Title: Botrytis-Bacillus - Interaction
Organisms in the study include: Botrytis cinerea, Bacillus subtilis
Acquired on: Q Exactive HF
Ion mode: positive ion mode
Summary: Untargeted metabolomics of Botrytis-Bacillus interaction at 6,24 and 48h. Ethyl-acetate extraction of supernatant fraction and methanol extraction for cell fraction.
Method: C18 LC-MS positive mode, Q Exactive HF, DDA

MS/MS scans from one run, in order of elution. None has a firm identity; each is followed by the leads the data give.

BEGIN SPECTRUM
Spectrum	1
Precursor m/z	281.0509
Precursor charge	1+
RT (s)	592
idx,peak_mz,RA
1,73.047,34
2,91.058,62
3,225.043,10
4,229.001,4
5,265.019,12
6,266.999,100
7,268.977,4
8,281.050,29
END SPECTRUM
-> Likely siloxane background ion.

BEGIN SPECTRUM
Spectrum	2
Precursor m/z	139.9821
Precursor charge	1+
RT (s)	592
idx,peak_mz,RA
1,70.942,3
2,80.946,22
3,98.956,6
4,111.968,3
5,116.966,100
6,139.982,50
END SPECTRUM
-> Likely inorganic or metal-containing ion.

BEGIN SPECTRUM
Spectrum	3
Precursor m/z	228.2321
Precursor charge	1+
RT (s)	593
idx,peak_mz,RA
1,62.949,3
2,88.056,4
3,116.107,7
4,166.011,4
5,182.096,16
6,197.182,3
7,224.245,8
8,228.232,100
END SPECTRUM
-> Ion formula probably C14H30NO+. This scan alone may not settle the call.
